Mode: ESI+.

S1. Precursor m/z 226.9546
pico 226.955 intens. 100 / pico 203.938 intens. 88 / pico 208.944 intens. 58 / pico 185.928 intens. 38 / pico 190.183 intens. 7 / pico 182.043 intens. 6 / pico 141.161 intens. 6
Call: Reads as inorganic or metal-containing ion. RT = 1.7 min

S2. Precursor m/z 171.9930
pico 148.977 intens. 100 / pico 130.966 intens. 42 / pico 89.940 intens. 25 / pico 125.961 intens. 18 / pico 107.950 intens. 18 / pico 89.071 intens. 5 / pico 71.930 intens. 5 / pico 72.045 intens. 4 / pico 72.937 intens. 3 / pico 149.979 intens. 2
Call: Reads as inorganic or metal-containing ion. RT = 1.4 min

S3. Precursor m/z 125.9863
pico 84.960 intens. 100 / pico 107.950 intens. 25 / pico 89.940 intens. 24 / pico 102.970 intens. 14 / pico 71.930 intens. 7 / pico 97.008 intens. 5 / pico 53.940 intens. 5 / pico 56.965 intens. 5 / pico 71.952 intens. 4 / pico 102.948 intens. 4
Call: Reads as inorganic or metal-containing ion. RT = 1.6 min

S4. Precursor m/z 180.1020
pico 120.081 intens. 100 "C8H10N+ (C2H4O2 lost)" / pico 116.972 intens. 25 / pico 121.065 intens. 7 "C8H9O+ (C2H5NO lost)" / pico 97.991 intens. 6 / pico 152.071 intens. 6 "C8H10NO2+ (C2H4 lost)" / pico 52.929 intens. 6 / pico 56.965 intens. 5
Call: [M+H]+ of C10H13NO2; best candidate, uncertain: Methyl l-phenylalaninate, COC(=O)C(N)Cc1ccccc1. RT = 1.3 min.
Chance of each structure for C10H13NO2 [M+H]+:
- Methyl l-phenylalaninate, COC(=O)C(N)Cc1ccccc1: 0.60
- something else: 0.40

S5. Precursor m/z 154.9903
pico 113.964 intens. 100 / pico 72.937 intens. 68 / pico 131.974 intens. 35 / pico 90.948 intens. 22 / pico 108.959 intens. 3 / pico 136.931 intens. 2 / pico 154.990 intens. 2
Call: Reads as inorganic or metal-containing ion. RT = 1.1 min

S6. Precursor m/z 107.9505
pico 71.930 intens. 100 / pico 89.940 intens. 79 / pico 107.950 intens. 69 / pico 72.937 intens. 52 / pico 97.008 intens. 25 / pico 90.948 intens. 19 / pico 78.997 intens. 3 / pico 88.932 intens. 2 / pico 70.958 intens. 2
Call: Reads as inorganic or metal-containing ion. RT = 1.2 min

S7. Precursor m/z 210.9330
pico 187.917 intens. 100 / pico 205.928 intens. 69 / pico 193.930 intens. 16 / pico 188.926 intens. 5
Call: Reads as inorganic or metal-containing ion. RT = 0.6 min

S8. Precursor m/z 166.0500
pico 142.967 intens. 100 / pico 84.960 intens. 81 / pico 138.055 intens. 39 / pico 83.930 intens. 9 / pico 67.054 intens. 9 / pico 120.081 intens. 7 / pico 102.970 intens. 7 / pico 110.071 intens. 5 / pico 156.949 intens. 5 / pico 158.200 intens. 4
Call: Ion formula probably C8H8NO3+. This spectrum alone may not be enough to confirm it. Much of the strong signal is not assigned to this ion. RT = 1.3 min

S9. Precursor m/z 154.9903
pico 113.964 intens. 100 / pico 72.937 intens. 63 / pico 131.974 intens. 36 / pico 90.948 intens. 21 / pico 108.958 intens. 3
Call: Reads as inorganic or metal-containing ion. RT = 1.6 min

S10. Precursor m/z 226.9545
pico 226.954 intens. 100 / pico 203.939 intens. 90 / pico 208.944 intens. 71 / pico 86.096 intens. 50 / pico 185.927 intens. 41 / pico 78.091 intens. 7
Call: Reads as inorganic or metal-containing ion. RT = 1.2 min

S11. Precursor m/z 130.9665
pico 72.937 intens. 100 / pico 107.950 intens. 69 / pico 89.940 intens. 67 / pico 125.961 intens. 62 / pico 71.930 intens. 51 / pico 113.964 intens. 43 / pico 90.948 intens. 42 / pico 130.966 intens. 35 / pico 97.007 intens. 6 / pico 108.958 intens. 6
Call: Reads as inorganic or metal-containing ion. RT = 1.6 min

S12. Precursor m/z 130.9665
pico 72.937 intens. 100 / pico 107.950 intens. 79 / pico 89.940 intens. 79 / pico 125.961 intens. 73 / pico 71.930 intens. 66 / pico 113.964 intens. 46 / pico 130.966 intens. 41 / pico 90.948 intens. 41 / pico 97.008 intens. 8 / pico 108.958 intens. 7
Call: Reads as inorganic or metal-containing ion. RT = 1.1 min

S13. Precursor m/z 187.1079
pico 70.065 intens. 100 "C4H8N+" / pico 88.022 intens. 20 / pico 187.109 intens. 14 "C8H15N2O3+ (precursor)" / pico 160.076 intens. 6 / pico 164.909 intens. 4 / pico 83.086 intens. 4 / pico 70.908 intens. 3 / pico 70.905 intens. 3 / pico 66.020 intens. 3 / pico 58.903 intens. 3
Call: Ion C8H15N2O3+, likely [M+H]+ of C8H14N2O3; structure open. Likely class: Carboxylic acids and derivatives. A better scan would help confirm this. RT = 2.1 min.
Chance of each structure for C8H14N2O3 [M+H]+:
- Alanyl-proline, CC(N)C(=O)N1CCCC1C(=O)O: 0.23
- Methyl prolylglycinate, COC(=O)CNC(=O)C1CCCN1: 0.07
- something else: 0.70

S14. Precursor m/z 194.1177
pico 194.118 intens. 100 "C11H16NO2+ (precursor)" / pico 135.044 intens. 59 "C8H7O2+ (C3H9N lost)" / pico 58.066 intens. 20 "C3H8N+" / pico 107.049 intens. 3 "C7H7O+ (C4H9NO lost)" / pico 170.915 intens. 2 / pico 188.924 intens. 2 / pico 138.966 intens. 1
Call: [M]+ of C11H16NO2; best candidate, uncertain: (4-carboxyphenyl)methyl-trimethylazanium, C[N+](C)(C)Cc1ccc(C(=O)O)cc1. RT = 1.2 min.
Chance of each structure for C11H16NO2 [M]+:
- (4-carboxyphenyl)methyl-trimethylazanium, C[N+](C)(C)Cc1ccc(C(=O)O)cc1: 0.58
- (3-carboxyphenyl)methyl-trimethylazanium, C[N+](C)(C)Cc1cccc(C(=O)O)c1: 0.06
- something else: 0.36

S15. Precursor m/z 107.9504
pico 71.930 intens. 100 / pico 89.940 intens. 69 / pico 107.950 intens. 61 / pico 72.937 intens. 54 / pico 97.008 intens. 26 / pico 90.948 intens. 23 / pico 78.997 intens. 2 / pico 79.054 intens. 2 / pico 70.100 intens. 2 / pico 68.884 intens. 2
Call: Reads as inorganic or metal-containing ion. RT = 1.7 min

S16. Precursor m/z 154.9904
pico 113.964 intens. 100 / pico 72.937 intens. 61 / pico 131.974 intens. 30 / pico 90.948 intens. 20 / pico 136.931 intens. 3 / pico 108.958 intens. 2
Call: Reads as inorganic or metal-containing ion. RT = 0.6 min

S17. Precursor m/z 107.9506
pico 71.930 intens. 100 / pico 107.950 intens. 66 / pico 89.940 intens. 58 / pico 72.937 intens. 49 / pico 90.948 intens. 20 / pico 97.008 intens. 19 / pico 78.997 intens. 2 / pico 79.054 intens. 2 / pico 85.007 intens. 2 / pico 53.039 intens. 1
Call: Reads as inorganic or metal-containing ion. RT = 0.7 min

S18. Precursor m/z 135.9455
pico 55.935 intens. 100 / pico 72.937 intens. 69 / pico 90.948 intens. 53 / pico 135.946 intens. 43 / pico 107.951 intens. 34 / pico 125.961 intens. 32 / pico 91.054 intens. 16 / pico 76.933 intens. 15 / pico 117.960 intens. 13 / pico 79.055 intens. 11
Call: Reads as inorganic or metal-containing ion. RT = 2.1 min

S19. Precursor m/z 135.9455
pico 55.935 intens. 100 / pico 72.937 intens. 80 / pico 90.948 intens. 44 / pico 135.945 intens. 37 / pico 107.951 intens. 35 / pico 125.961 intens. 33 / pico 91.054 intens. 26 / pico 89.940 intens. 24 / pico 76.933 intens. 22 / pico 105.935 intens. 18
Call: Reads as inorganic or metal-containing ion. RT = 0.6 min

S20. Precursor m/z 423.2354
pico 156.077 intens. 100 "C6H10N3O2+" / pico 169.097 intens. 43 "C8H13N2O2+" / pico 110.071 intens. 35 "C5H8N3+" / pico 70.065 intens. 23 "C4H8N+" / pico 141.102 intens. 21 "C7H13N2O+" / pico 255.145 intens. 17 "C11H19N4O3+" / pico 423.235 intens. 15 "C19H31N6O5+ (precursor)" / pico 72.081 intens. 5 "C4H10N+" / pico 268.165 intens. 5 "C13H22N3O3+" / pico 239.290 intens. 3
Call: Ion C19H31N6O5+, likely [M+H]+ of C19H30N6O5; structure open. RT = 2.2 min.
Chance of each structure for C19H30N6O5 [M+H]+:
- CC(NC(=O)C1CCCN1)C(=O)NC(C(=O)NC(Cc1cnc[nH]1)C(=O)O)C(C)C (in silico): 0.13
- CC(N)C(=O)N1CCCC1C(=O)NC(C(=O)NC(Cc1cnc[nH]1)C(=O)O)C(C)C (in silico): 0.08
- something else: 0.79

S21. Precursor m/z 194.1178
pico 194.118 intens. 100 "C11H16NO2+ (precursor)" / pico 135.044 intens. 64 "C8H7O2+ (C3H9N lost)" / pico 188.925 intens. 18 / pico 58.066 intens. 16 "C3H8N+" / pico 107.049 intens. 4 "C7H7O+ (C4H9NO lost)" / pico 170.913 intens. 3 / pico 136.047 intens. 2 / pico 87.096 intens. 1
Call: Ion C11H16NO2+, likely [M]+ of C11H16NO2; structure open. Likely class: Benzene and substituted derivatives. RT = 0.7 min.
Chance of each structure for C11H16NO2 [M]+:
- (4-carboxyphenyl)methyl-trimethylazanium, C[N+](C)(C)Cc1ccc(C(=O)O)cc1: 0.52
- (3-carboxyphenyl)methyl-trimethylazanium, C[N+](C)(C)Cc1cccc(C(=O)O)c1: 0.03
- something else: 0.45

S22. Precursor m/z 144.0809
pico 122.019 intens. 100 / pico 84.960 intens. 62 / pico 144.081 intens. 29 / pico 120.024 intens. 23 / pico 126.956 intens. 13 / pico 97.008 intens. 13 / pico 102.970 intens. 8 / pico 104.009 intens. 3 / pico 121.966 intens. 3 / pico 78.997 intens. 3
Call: Reads as inorganic or metal-containing ion. A better scan would help confirm this. RT = 0.9 min

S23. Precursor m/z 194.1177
pico 194.118 intens. 100 "C11H16NO2+ (precursor)" / pico 135.044 intens. 57 "C8H7O2+ (C3H9N lost)" / pico 58.066 intens. 18 "C3H8N+" / pico 136.049 intens. 2 / pico 107.049 intens. 1 / pico 116.030 intens. 1
Call: [M]+ of C11H16NO2; best candidate, uncertain: (4-carboxyphenyl)methyl-trimethylazanium, C[N+](C)(C)Cc1ccc(C(=O)O)cc1. RT = 2.2 min.
Chance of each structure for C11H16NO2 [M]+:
- (4-carboxyphenyl)methyl-trimethylazanium, C[N+](C)(C)Cc1ccc(C(=O)O)cc1: 0.58
- (3-carboxyphenyl)methyl-trimethylazanium, C[N+](C)(C)Cc1cccc(C(=O)O)c1: 0.06
- something else: 0.36

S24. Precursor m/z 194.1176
pico 194.117 intens. 100 "C11H16NO2+ (precursor)" / pico 135.044 intens. 64 "C8H7O2+ (C3H9N lost)" / pico 58.066 intens. 20 "C3H8N+" / pico 107.049 intens. 4 "C7H7O+ (C4H9NO lost)" / pico 141.959 intens. 2 / pico 188.924 intens. 1 / pico 59.074 intens. 1 / pico 56.956 intens. 1 / pico 54.970 intens. 1 / pico 51.954 intens. 1
Call: [M]+ of C11H16NO2; best candidate, uncertain: (4-carboxyphenyl)methyl-trimethylazanium, C[N+](C)(C)Cc1ccc(C(=O)O)cc1. RT = 1.7 min.
Chance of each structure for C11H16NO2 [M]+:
- (4-carboxyphenyl)methyl-trimethylazanium, C[N+](C)(C)Cc1ccc(C(=O)O)cc1: 0.58
- (3-carboxyphenyl)methyl-trimethylazanium, C[N+](C)(C)Cc1cccc(C(=O)O)c1: 0.06
- something else: 0.36

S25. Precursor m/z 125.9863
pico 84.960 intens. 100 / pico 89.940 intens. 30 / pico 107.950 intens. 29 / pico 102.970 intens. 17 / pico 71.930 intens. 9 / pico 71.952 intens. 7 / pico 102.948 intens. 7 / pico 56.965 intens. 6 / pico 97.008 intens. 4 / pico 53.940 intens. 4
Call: Reads as inorganic or metal-containing ion. RT = 1.1 min

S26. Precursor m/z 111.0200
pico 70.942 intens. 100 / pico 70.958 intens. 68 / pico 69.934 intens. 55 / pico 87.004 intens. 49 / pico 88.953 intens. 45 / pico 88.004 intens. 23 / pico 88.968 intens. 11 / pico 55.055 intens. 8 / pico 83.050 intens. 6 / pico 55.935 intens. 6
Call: Reads as inorganic or metal-containing ion. RT = 2.1 min

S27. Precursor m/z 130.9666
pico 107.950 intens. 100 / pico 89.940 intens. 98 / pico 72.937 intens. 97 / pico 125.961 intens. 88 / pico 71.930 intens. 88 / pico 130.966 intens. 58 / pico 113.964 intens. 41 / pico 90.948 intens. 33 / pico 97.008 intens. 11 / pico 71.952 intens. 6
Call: Reads as inorganic or metal-containing ion. RT = 2.1 min

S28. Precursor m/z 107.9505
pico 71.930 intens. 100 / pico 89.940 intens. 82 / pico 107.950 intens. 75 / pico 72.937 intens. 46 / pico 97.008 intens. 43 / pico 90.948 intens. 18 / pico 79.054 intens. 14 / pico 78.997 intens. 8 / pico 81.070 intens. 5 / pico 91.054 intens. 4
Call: Reads as inorganic or metal-containing ion. RT = 2.2 min

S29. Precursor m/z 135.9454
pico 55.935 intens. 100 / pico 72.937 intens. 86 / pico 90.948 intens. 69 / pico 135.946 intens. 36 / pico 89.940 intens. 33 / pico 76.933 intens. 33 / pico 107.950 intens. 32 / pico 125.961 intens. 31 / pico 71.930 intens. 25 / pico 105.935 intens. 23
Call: Reads as inorganic or metal-containing ion. RT = 1.1 min

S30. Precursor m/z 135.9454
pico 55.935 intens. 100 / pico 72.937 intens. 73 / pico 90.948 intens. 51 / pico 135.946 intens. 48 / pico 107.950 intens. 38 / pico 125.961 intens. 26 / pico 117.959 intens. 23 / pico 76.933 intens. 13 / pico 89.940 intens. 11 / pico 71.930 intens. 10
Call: Reads as inorganic or metal-containing ion. RT = 1.6 min

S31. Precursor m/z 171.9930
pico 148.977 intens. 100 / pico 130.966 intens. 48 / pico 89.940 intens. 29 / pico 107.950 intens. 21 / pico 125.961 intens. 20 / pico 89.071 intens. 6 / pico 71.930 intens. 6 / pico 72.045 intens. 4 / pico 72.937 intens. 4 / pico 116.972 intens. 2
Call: Reads as inorganic or metal-containing ion. RT = 0.9 min

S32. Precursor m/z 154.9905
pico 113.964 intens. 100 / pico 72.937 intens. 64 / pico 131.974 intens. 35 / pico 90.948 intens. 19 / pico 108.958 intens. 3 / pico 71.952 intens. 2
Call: Reads as inorganic or metal-containing ion. RT = 2.1 min

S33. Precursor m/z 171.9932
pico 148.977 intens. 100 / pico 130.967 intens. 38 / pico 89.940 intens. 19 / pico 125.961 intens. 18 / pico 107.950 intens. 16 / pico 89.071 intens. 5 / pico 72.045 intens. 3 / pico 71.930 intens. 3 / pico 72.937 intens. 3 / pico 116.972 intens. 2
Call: Reads as inorganic or metal-containing ion. RT = 1.9 min

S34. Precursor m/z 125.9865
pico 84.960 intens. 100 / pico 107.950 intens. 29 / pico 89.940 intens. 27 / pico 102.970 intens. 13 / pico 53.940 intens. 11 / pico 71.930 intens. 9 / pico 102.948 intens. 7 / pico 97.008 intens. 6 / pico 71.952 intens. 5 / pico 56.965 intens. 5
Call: Reads as inorganic or metal-containing ion. RT = 0.6 min

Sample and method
Organism: Mus musculus
Instrument: Q Exactive
This injection: sex: female; extract: methanol-water (1:1); material: adrenal gland; method: C18 reverse phase, positive ESI, Q Exactive
Dataset: ABX 3D Mouse Plates 17-21
MassIVE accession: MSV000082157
